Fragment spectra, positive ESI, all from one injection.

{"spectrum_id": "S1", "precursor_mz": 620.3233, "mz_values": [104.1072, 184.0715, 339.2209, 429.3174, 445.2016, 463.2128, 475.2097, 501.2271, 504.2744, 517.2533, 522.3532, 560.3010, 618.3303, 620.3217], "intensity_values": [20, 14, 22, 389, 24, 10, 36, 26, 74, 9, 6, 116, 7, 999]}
Candidate ion formulas, none certain: C36H46NO8+ (90% of fragment height). Precursor loses C2H4O2 to 560.3010. Small ions: 104.1072 C5H14NO+. tR 1.8 min.

{"spectrum_id": "S2", "precursor_mz": 540.3625, "mz_values": [104.1073, 124.9997, 184.0730, 220.1261, 258.1115, 327.2942, 482.3604, 492.3470, 499.1906, 505.4228, 510.3555, 522.3538, 538.6464, 540.3659], "intensity_values": [30, 21, 469, 8, 8, 7, 12, 33, 8, 10, 496, 55, 11, 999], "ann": ["C5H14NO+", "C2H6O4P+", "C5H15NO4P+", "", "", "", "", "C25H51NO6P+ (loss of CH4O2)", "", "", "C25H53NO7P+ (loss of CH2O)", "C26H53NO7P+ (loss of H2O)", "", "C26H55NO8P+ precursor"]}
A weak lead: LPC 18:0;O, C26H54NO8P, [M+H]+. (p = 0.85). tR 1.9 min.

{"spectrum_id": "S3", "precursor_mz": 424.3635, "mz_values": [89.0603, 133.0854, 151.0953, 177.1111, 195.1215, 239.1485, 407.3357, 424.3623], "intensity_values": [114, 221, 24, 57, 32, 999, 395, 643], "ann": ["", "", "", "", "", "C10H23O6+ (loss of C12H27N)", "C22H47O6+ (loss of NH3)", "C22H50NO6+ precursor"]}
Likely Laureth-5, CCCCCCCCCCCCOCCOCCOCCOCCOCCO or a close isomer (C22H46O6, [M+NH4]+). (p = 0.78). tR 1.8 min.
Structure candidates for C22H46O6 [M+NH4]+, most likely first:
- Laureth-5, CCCCCCCCCCCCOCCOCCOCCOCCOCCO 0.78
- CCCCCCCCCCC(C)OCCOCCOCCOCCOCCO 0.04
- none of these 0.18

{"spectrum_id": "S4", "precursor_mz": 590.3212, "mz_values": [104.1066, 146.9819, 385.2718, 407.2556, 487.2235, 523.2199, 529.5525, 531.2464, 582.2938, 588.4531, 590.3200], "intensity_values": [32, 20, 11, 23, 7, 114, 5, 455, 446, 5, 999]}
A weak lead: LPC 22:6, C30H50NO7P, [M+Na]+. tR 1.2 min.

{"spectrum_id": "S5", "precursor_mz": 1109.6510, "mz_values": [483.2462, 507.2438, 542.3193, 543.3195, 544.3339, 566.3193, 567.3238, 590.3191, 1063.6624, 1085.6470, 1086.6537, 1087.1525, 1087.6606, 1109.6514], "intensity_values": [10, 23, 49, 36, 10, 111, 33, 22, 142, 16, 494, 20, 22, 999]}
A weak lead: LPC 20:4, C28H50NO7P, [2M+Na]+. This ion alone may not settle the call. (p = 0.60). tR 1.3 min.

{"spectrum_id": "S6", "precursor_mz": 542.3203, "mz_values": [104.1070, 146.9813, 184.0730, 337.2740, 439.2252, 483.2482, 502.3293, 520.3395, 540.5886, 542.3223], "intensity_values": [36, 20, 68, 25, 7, 405, 29, 176, 8, 999], "ann": ["C5H14NO+", "C2H5NaO4P+", "", "", "", "C23H41NaO7P+ (loss of C3H9N)", "", "", "", "C26H50NNaO7P+ precursor"]}
Ion C26H50NNaO7P+, likely [M+Na]+ of C26H50NO7P; structure open. (p = 0.97). tR 1.5 min.

{"spectrum_id": "S7", "precursor_mz": 556.4419, "mz_values": [89.0597, 133.0855, 177.1119, 184.0722, 221.1376, 283.1752, 327.2013, 371.2279, 478.3263, 496.3394, 498.3458, 539.4144, 554.3922, 556.4424], "intensity_values": [43, 101, 53, 44, 11, 14, 16, 350, 15, 258, 36, 54, 16, 999], "ann": ["C4H9O2+", "C6H13O3+", "C8H17O4+", "", "", "C12H27O7+", "C14H31O8+", "C16H35O9+ (loss of C12H27N)", "", "", "", "C28H59O9+ (loss of NH3)", "", "C28H62NO9+ precursor"]}
Tentatively Octaethylene glycol monododecyl ether, CCCCCCCCCCCCOCCOCCOCCOCCOCCOCCOCCOCCO or a related isomer (C28H58O9, [M+NH4]+). Class: Organooxygen compounds. (p = 0.63). tR 1.6 min.
Structure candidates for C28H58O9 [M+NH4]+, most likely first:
- Octaethylene glycol monododecyl ether, CCCCCCCCCCCCOCCOCCOCCOCCOCCOCCOCCOCCO 0.63
- CCCCCCCCCCC(C)OCCOCCOCCOCCOCCOCCOCCOCCO (in silico) 0.03
- none of these 0.34

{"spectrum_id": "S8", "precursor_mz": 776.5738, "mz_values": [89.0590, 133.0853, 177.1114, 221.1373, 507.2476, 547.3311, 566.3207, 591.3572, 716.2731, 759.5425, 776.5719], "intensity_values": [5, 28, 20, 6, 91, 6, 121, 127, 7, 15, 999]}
Ion formula probably C38H82NO14+. This scan alone may not settle the call. tR 1.4 min.

{"spectrum_id": "S9", "precursor_mz": 732.5450, "mz_values": [89.0605, 133.0856, 177.1118, 184.0731, 221.1384, 503.3034, 518.3220, 547.3318, 552.3450, 570.3546, 614.1808, 715.5187, 730.2141, 732.5475], "intensity_values": [8, 37, 24, 45, 7, 8, 6, 150, 15, 167, 6, 17, 6, 999], "ann": ["C4H9O2+", "C6H13O3+", "C8H17O4+", "", "C10H21O5+", "C22H47O12+", "", "C24H51O13+ (loss of C12H27N)", "", "", "", "C36H75O13+ (loss of NH3)", "", "C36H78NO13+ precursor"]}
Ion formula probably C36H78NO13+. (p = 0.64). tR 1.5 min.
Structure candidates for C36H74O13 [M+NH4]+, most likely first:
- CCCCCCCCCCCCOCCOCCOCCOCCOCCOCCOCCOCCOCCOCCOCCOCCO 0.27
- CCCCCCCCCCC(C)OCCOCCOCCOCCOCCOCCOCCOCCOCCOCCOCCOCCO (in silico) 0.04
- none of these 0.69

{"spectrum_id": "S10", "precursor_mz": 512.4163, "mz_values": [89.0604, 133.0853, 177.1114, 184.0729, 185.0756, 186.0775, 221.1373, 283.1739, 327.2007, 480.3350, 495.3892, 497.3491, 498.3451, 512.4150], "intensity_values": [58, 162, 61, 119, 56, 41, 19, 22, 512, 76, 97, 20, 685, 999], "ann": ["C4H9O2+", "C6H13O3+", "C8H17O4+", "", "", "C8H12NO4+", "", "", "C14H31O8+ (loss of C12H27N)", "", "C26H55O8+ (loss of NH3)", "", "", "C26H58NO8+ precursor"]}
Ion C26H58NO8+, likely [M+NH4]+ of C26H54O8; structure open. (p = 0.90). tR 1.6 min.
Structure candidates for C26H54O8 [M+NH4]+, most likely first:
- Dodecylheptaglycol, CCCCCCCCCCCCOCCOCCOCCOCCOCCOCCOCCO 0.17
- CCCCCCCCCCC(C)OCCOCCOCCOCCOCCOCCOCCO (in silico) 0.06
- CCCCCCCC(CCCC)OCCOCCOCCOCCOCCOCCOCCO 0.05
- none of these 0.72

{"spectrum_id": "S11", "precursor_mz": 380.3364, "mz_values": [89.0600, 107.0700, 133.0855, 151.0965, 177.1112, 195.1225, 320.1967, 338.2077, 363.3103, 380.3368], "intensity_values": [145, 17, 195, 40, 49, 999, 14, 55, 514, 251], "ann": ["", "", "", "C6H15O4+", "", "C8H19O5+ (loss of C12H27N)", "", "", "C20H43O5+ (loss of NH3)", "C20H46NO5+ precursor"]}
Likely 3,6,9,12-Tetraoxatetracosan-1-ol, CCCCCCCCCCCCOCCOCCOCCOCCO or a close isomer (C20H42O5, [M+NH4]+). (p = 0.79). tR 1.8 min.
Structure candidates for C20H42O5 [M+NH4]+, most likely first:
- 3,6,9,12-Tetraoxatetracosan-1-ol, CCCCCCCCCCCCOCCOCCOCCOCCO 0.79
- 2-[2-[2-[2-(3-methylundecoxy)ethoxy]ethoxy]ethoxy]ethanol, CCCCCCCCC(C)CCOCCOCCOCCOCCO 0.04
- none of these 0.17

{"spectrum_id": "S12", "precursor_mz": 491.2263, "mz_values": [117.0098, 147.0204, 165.0302, 183.0409, 229.0018, 319.1936, 337.2042, 351.2198, 355.2139, 379.1102, 379.2501, 417.1572, 435.1697, 491.2293], "intensity_values": [39, 45, 147, 167, 586, 96, 439, 31, 32, 103, 89, 23, 999, 124], "ann": ["", "C5H8O3P+", "C5H10O4P+", "", "C5H11O6P2+", "", "C16H35O3P2+ (loss of C7H6O4)", "", "", "C15H25O7P2+ (loss of C8H16)", "", "", "C19H33O7P2+ (loss of C4H8)", "C23H41O7P2+ precursor"]}
Ion formula probably C23H41O7P2+. (p = 0.59). tR 1.9 min.

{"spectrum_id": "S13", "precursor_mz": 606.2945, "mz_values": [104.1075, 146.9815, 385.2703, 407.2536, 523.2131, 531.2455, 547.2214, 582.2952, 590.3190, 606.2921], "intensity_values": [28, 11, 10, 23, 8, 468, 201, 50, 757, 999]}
Ion formula probably C30H50KNO7P+. This ion alone may not settle the call. Much of the strong signal is not assigned to this ion. tR 1.2 min.

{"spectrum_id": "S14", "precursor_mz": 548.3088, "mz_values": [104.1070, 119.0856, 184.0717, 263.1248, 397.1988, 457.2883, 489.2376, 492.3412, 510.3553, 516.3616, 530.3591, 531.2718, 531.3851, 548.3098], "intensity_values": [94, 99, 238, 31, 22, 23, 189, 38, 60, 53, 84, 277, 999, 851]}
Ion formula probably C27H42N5O7+. The call may need more than this one scan. tR 2.0 min.

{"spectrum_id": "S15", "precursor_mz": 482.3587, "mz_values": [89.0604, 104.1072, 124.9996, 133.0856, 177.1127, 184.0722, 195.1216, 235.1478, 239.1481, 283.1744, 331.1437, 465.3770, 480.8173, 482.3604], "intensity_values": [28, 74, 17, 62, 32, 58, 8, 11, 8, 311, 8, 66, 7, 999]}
Ion formula probably C24H53NO6P+. tR 2.0 min.

{"spectrum_id": "S16", "precursor_mz": 600.4671, "mz_values": [89.0603, 133.0856, 177.1116, 221.1378, 313.2734, 327.2015, 371.2274, 415.2537, 437.2028, 459.2473, 518.3207, 583.4407, 598.5491, 600.4685], "intensity_values": [23, 66, 37, 12, 11, 9, 11, 274, 8, 91, 103, 34, 7, 999], "ann": ["C4H9O2+", "C6H13O3+", "C8H17O4+", "C10H21O5+", "", "", "C16H35O9+", "C18H39O10+ (loss of C12H27N)", "", "", "", "C30H63O10+ (loss of NH3)", "", "C30H66NO10+ precursor"]}
Tentatively Polidocanol, CCCCCCCCCCCCOCCOCCOCCOCCOCCOCCOCCOCCOCCO or a related isomer (C30H62O10, [M+NH4]+). (p = 0.66). tR 1.6 min.
Structure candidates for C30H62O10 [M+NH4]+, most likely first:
- Polidocanol, CCCCCCCCCCCCOCCOCCOCCOCCOCCOCCOCCOCCOCCO 0.66
- CCCCCCCCCCC(C)OCCOCCOCCOCCOCCOCCOCCOCCOCCO (in silico) 0.03
- none of these 0.31

{"spectrum_id": "S17", "precursor_mz": 608.3243, "mz_values": [104.1071, 184.0729, 433.1999, 463.2129, 489.2325, 492.2802, 492.3442, 510.3541, 531.2685, 531.3859, 548.3044, 548.3700, 568.4034, 608.3220], "intensity_values": [34, 150, 22, 35, 31, 53, 88, 999, 26, 32, 150, 88, 62, 957], "ann": ["", "C10H11NNaO+", "", "", "", "C27H42NO5S+ (loss of C3H9NaO3)", "", "C30H49NNaO4+ (loss of H2O4S)", "", "", "", "", "", "C30H51NNaO8S+ precursor"]}
Ion formula probably C30H51NNaO8S+. (p = 0.66). tR 2.0 min.

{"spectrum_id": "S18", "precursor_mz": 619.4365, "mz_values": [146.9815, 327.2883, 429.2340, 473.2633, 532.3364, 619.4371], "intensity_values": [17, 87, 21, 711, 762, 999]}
Ion formula probably C31H64NaO10+. This ion alone may not settle the call. Much of the strong signal is not assigned to this ion. tR 2.0 min.

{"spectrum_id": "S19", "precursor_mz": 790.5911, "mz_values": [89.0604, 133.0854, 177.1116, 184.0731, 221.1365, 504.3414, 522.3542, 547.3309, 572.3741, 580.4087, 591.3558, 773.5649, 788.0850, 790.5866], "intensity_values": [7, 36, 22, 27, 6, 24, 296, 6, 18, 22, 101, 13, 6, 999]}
Ion formula probably C39H84NO14+. The call may need more than this one scan. tR 1.8 min.

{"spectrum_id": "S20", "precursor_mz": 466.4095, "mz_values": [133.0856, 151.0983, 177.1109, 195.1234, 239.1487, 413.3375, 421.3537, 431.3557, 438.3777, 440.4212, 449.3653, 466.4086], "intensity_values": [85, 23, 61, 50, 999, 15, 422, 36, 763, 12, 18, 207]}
Precursor loses C2H4 to 438.3777, C2H7N to 421.3537. tR 2.1 min.

{"spectrum_id": "S21", "precursor_mz": 528.3039, "mz_values": [124.9991, 184.0729, 339.2875, 356.2961, 387.2894, 504.3461, 510.3005, 512.4221, 522.3550, 528.3077], "intensity_values": [28, 928, 31, 17, 298, 47, 34, 45, 999, 426], "ann": ["", "C5H15NO4P+", "", "", "C25H39O3+ (loss of C2H8NO4P)", "", "", "", "", "C27H47NO7P+ precursor"]}
Ion formula probably C27H47NO7P+. Class: Glycerophospholipids. (p = 0.76). tR 1.6 min.

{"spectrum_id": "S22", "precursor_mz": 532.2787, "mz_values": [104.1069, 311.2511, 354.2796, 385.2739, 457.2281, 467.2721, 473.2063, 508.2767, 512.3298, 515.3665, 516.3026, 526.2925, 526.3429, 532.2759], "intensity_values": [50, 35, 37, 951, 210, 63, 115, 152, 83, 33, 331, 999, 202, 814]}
Precursor loses C3H9N to 473.2063. Small ions: 104.1069 C5H14NO+. tR 1.2 min.

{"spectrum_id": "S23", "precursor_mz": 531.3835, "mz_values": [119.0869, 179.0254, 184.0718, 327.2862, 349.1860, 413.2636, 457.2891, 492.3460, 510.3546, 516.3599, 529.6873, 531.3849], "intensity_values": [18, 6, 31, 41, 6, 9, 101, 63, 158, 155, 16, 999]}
The ion is C27H56NaO8+. This ion alone may not settle the call. tR 2.0 min.

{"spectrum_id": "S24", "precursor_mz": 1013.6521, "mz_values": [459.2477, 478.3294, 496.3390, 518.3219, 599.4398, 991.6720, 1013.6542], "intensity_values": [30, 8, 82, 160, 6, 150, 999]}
Ion formula probably C48H100N2NaO14P2+. (p = 0.75). tR 1.6 min.

{"spectrum_id": "S25", "precursor_mz": 435.1664, "mz_values": [117.0101, 135.0210, 147.0212, 159.0187, 165.0308, 183.0415, 229.0015, 334.1732, 352.1779, 376.1900, 376.3179, 379.1073, 417.1833, 435.1698], "intensity_values": [61, 28, 72, 36, 206, 285, 573, 23, 25, 21, 588, 118, 22, 999], "ann": ["", "", "", "C4H9NaO3P+", "", "", "C10H7NaO3P+", "", "", "", "", "C20H21NaO4P+ (loss of C4H8)", "", "C24H29NaO4P+ precursor"]}
Ion formula probably C24H29NaO4P+. May be an in-source fragment. (p = 0.75). tR 2.0 min.

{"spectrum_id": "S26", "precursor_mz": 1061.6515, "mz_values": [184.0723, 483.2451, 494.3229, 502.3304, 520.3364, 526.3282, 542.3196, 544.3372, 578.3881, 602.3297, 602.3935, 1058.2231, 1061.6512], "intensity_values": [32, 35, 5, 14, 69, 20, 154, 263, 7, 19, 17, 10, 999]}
Ion formula probably C52H100N2NaO14P2+. This ion alone may not settle the call. tR 1.3 min.

{"spectrum_id": "S27", "precursor_mz": 560.3115, "mz_values": [104.1068, 124.9993, 184.0733, 258.1112, 339.2886, 445.2712, 501.2355, 504.3436, 522.3539, 558.5136, 560.3107], "intensity_values": [40, 24, 311, 9, 30, 15, 190, 90, 230, 7, 999], "ann": ["C5H14NO+", "", "", "", "C21H39O3+", "", "C23H43KO7P+ (loss of C3H9N)", "C26H51NO6P+ (loss of HKO)", "", "", "C26H52KNO7P+ precursor"]}
Likely the lipid LPC 18:1 (C26H52NO7P, [M+K]+). (p = 0.84). tR 1.8 min.

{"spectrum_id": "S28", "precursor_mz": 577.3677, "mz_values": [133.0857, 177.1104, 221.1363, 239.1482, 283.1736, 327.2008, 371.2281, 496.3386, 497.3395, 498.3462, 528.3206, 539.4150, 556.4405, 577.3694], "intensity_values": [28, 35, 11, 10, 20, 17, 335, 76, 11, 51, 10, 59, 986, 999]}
Ion formula probably C28H58KO9+. This ion alone may not settle the call. tR 1.6 min.

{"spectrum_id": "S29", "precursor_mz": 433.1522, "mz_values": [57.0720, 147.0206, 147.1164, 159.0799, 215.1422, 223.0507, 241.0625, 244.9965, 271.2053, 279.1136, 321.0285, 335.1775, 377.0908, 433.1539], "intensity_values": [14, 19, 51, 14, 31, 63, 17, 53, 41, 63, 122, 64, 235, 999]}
Candidate ion formulas, none certain: C21H26N2O6P+ (86% of fragment height). Precursor loses C4H8 to 377.0908, H3PO4 to 335.1775. tR 2.1 min.

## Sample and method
Organism: Mus musculus
Treatment: maternal control diet plus BPA
Material: plasma
Time: 10 months
Data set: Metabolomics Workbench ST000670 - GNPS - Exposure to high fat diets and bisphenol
